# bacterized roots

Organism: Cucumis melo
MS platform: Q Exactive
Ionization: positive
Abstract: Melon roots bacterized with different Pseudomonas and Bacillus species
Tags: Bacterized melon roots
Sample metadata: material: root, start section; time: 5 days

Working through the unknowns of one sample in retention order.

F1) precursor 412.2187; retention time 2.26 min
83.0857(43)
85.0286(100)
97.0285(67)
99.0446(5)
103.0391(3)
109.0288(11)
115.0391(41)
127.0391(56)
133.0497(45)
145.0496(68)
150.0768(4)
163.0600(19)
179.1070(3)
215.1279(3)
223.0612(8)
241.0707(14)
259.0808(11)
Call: [M+NH4]+ of C17H30O10; probably 3-Hexenylvicianoside, CCC=CCCOC1OC(COC2OCC(O)C(O)C2O)C(O)C(O)C1O or a near isomer. Likely class: Fatty Acyls. Confidence 0.75.
Annotated peaks: 223.0612: C11H11O5+ loss of C6H23NO5; 163.0600: C6H11O5+; 145.0496: C6H9O4+; 133.0497: C5H9O4+; 127.0391: C6H7O3+; 115.0391: C5H7O3+; 109.0288: C6H5O2+; 99.0446: C5H7O2+; 97.0285: C5H5O2+; 85.0286: C4H5O2+; 83.0857: C6H11+
Chance of each structure for C17H30O10 [M+NH4]+: 3-Hexenylvicianoside, CCC=CCCOC1OC(COC2OCC(O)C(O)C2O)C(O)C(O)C1O, p=0.40; CCC=CCCOC1OC(COC2OC(CO)C(O)C2O)C(O)C(O)C1O, p=0.09; CCC=CCCOC1OC(COC2OCC(O)(CO)C2O)C(O)C(O)C1O, p=0.04; none of these, p=0.47

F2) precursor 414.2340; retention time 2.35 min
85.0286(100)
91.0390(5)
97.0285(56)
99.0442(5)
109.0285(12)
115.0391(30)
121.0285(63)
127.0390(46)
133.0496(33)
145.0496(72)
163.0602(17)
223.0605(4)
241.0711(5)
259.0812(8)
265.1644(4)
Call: Tentatively hexyl 6-O-pentopyranosylhexopyranoside, CCCCCCOC1OC(COC2OCC(O)C(O)C2O)C(O)C(O)C1O or a related isomer (C17H32O10, [M+NH4]+). Likely class: Fatty Acyls. Confidence 0.53.
Annotated peaks: 223.0605: C11H11O5+ loss of C6H25NO5; 163.0602: C6H11O5+; 145.0496: C6H9O4+; 133.0496: C5H9O4+; 127.0390: C6H7O3+; 121.0285: C7H5O2+; 115.0391: C5H7O3+; 109.0285: C6H5O2+; 99.0442: C5H7O2+; 97.0285: C5H5O2+; 91.0390: C3H7O3+; 85.0286: C4H5O2+
Chance of each structure for C17H32O10 [M+NH4]+: hexyl 6-O-pentopyranosylhexopyranoside, CCCCCCOC1OC(COC2OCC(O)C(O)C2O)C(O)C(O)C1O, p=0.42; 1-Hexanol arabinosylglucoside, CCCCCCOC1OC(COC2OC(CO)C(O)C2O)C(O)C(O)C1O, p=0.09; none of these, p=0.49

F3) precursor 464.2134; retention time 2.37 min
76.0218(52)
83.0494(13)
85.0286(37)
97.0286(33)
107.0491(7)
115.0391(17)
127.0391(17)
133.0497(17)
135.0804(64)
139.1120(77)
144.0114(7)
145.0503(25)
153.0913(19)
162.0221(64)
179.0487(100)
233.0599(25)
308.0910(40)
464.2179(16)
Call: C20H34NO11+; most likely C20H30O11 as [M+NH4]+. No structure assigned. This scan alone may not settle the call. Confidence 0.88.
Annotated peaks: 464.2179: precursor; 233.0599: C16H9O2+; 179.0487: C13H7O+; 153.0913: C9H13O2+; 145.0503: C6H9O4+; 139.1120: C9H15O+; 135.0804: C9H11O+; 133.0497: C5H9O4+; 127.0391: C6H7O3+; 115.0391: C5H7O3+; 107.0491: C7H7O+; 97.0286: C5H5O2+; 85.0286: C4H5O2+; 83.0494: C5H7O+

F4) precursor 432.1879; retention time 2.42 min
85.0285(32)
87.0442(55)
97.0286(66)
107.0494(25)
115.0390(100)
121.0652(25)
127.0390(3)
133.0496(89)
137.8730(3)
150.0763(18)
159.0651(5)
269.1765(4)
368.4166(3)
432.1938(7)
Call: Tentatively C=Cc1ccc(OC2OC(COC3OCC(O)(CO)C3O)C(O)C(O)C2O)cc1 or a related isomer (C19H26O10, [M+NH4]+). Confidence 0.51.
Annotated peaks: 159.0651: C7H11O4+; 150.0763: C5H12NO4+; 133.0496: C5H9O4+; 121.0652: C8H9O+; 115.0390: C5H7O3+; 107.0494: C7H7O+; 97.0286: C5H5O2+; 87.0442: C4H7O2+; 85.0285: C4H5O2+
Chance of each structure for C19H26O10 [M+NH4]+: C=Cc1ccc(OC2OC(COC3OCC(O)(CO)C3O)C(O)C(O)C2O)cc1, p=0.51; none of these, p=0.49

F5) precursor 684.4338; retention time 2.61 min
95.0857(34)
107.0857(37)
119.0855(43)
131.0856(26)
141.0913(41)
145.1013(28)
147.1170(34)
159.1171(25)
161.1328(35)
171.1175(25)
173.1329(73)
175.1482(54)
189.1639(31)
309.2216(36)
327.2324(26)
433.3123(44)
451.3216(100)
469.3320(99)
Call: C36H62NO11+; most likely C36H58O11 as [M+NH4]+. No structure assigned. Confidence 0.94.
Annotated peaks: 327.2324: C22H31O2+; 309.2216: C22H29O+; 189.1639: C14H21+; 175.1482: C13H19+; 173.1329: C13H17+; 171.1175: C13H15+; 161.1328: C12H17+; 159.1171: C12H15+; 147.1170: C11H15+; 145.1013: C11H13+; 141.0913: C8H13O2+; 131.0856: C10H11+; 119.0855: C9H11+; 107.0857: C8H11+; 95.0857: C7H11+

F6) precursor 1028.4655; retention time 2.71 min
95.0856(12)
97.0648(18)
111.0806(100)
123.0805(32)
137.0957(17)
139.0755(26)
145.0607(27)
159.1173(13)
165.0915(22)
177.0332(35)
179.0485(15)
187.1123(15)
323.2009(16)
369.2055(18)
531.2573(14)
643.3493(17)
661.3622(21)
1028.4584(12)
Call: Small ions: 165.0915 C10H13O2+, 159.1173 C12H15+, 145.0607 C5H9N2O3+, 123.0805 C8H11O+, 111.0806 C7H11O+, 97.0648 C6H9O+, 95.0856 C7H11+.

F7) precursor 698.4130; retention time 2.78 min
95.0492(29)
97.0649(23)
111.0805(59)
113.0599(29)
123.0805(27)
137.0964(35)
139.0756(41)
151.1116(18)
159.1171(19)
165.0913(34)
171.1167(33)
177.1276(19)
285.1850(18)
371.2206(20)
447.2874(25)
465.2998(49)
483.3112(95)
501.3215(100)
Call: Tentatively CC(C)(O)C=CC(=O)C(C)(O)C1C(O)CC2(C)C3CC=C4C(CC(OC5OC(CO)C(O)C(O)C5O)C(O)C4(C)C)C3(C)C(=O)CC12C or a related isomer (C36H56O12, [M+NH4]+). Likely class: Steroids and steroid derivatives. Confidence 0.51.
Annotated peaks: 501.3215: C30H45O6+ loss of C6H15NO6; 371.2206: C23H31O4+; 285.1850: C19H25O2+; 177.1276: C12H17O+; 171.1167: C13H15+; 165.0913: C10H13O2+; 159.1171: C12H15+; 151.1116: C10H15O+; 139.0756: C8H11O2+; 137.0964: C9H13O+; 123.0805: C8H11O+; 113.0599: C6H9O2+; 111.0805: C7H11O+; 97.0649: C6H9O+; 95.0492: C6H7O+

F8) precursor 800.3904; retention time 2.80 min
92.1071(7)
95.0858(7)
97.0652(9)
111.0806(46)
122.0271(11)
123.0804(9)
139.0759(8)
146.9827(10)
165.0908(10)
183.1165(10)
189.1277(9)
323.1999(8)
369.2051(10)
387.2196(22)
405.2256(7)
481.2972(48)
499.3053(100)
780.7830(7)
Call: Best ion formula, uncertain: C39H62NO14S+. Confidence 0.53.
Annotated peaks: 499.3053: C30H43O6+; 405.2256: C27H33OS+; 387.2196: C20H35O5S+; 369.2051: C23H29O4+; 323.1999: C22H27O2+; 189.1277: C13H17O+; 183.1165: C14H15+; 165.0908: C10H13O2+; 139.0759: C8H11O2+; 123.0804: C8H11O+; 122.0271: C3H8NO2S+; 111.0806: C7H11O+; 97.0652: C6H9O+; 95.0858: C7H11+

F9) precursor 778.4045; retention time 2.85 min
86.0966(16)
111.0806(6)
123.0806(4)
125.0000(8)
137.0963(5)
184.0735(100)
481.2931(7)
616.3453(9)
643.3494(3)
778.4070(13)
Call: Small ions: 137.0963 C9H13O+, 111.0806 C7H11O+, 86.0966 C5H12N+.

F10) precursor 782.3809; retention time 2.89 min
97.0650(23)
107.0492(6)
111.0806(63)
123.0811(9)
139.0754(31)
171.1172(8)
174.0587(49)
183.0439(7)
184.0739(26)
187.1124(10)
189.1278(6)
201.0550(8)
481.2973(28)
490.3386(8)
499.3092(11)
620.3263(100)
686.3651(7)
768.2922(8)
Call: C39H60NO13S+; most likely C39H59NO13S as [M+H]+. No structure assigned. This scan alone may not settle the call. Confidence 0.72.
Annotated peaks: 620.3263: C33H50NO8S+ loss of C6H10O5; 499.3092: C27H47O6S+; 490.3386: C25H48NO8+; 201.0550: C12H9O3+; 189.1278: C13H17O+; 187.1124: C13H15O+; 184.0739: C9H12O4+•; 183.0439: C12H7O2+; 174.0587: C7H12NO2S+; 171.1172: C13H15+; 139.0754: C8H11O2+; 123.0811: C8H11O+; 111.0806: C7H11O+; 107.0492: C7H7O+; 97.0650: C6H9O+

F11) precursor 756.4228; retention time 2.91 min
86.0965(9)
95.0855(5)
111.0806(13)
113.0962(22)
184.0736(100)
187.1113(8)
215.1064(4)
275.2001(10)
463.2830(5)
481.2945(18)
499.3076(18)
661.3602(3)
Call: Small ions: 113.0962 C7H13O+, 111.0806 C7H11O+, 86.0965 C5H12N+.

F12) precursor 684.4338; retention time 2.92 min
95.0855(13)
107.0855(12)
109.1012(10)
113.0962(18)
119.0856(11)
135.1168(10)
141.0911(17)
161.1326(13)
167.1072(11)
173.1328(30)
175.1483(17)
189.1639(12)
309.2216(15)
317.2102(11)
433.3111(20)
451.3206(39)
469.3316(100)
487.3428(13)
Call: C36H62NO11+; most likely C36H58O11 as [M+NH4]+. No structure assigned. Confidence 0.96.
Annotated peaks: 487.3428: C30H47O5+ loss of C6H15NO6; 317.2102: C20H29O3+; 309.2216: C22H29O+; 189.1639: C14H21+; 175.1483: C13H19+; 173.1328: C13H17+; 167.1072: C10H15O2+; 161.1326: C12H17+; 141.0911: C8H13O2+; 135.1168: C10H15+; 119.0856: C9H11+; 113.0962: C7H13O+; 109.1012: C8H13+; 107.0855: C8H11+; 95.0855: C7H11+

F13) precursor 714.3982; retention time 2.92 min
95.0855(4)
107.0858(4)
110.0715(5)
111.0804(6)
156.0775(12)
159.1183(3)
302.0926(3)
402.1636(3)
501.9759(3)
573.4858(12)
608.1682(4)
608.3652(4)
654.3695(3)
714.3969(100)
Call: Best ion formula, uncertain: C36H58NO13+. The selected precursor is its M+2 isotope peak.

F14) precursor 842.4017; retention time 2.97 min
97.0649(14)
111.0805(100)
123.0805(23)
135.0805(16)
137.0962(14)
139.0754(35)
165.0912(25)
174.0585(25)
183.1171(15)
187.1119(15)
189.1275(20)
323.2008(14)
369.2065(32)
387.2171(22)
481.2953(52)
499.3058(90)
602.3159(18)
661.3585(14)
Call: Best ion formula, uncertain: C41H64NO15S+. Confidence 0.69.
Annotated peaks: 499.3058: C30H43O6+; 481.2953: C30H41O5+; 387.2171: C23H31O5+; 369.2065: C23H29O4+; 323.2008: C22H27O2+; 189.1275: C13H17O+; 187.1119: C13H15O+; 183.1171: C14H15+; 174.0585: C7H12NO2S+; 165.0912: C10H13O2+; 139.0754: C8H11O2+; 137.0962: C9H13O+; 135.0805: C9H11O+; 123.0805: C8H11O+; 111.0805: C7H11O+; 97.0649: C6H9O+

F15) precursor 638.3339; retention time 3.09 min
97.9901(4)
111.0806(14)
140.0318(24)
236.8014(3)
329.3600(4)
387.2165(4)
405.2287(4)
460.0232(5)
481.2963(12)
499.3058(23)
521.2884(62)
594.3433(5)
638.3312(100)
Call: Small ions: 111.0806 C7H11O+. Formula candidates: C36H48NO9+ (79% of fragment height).
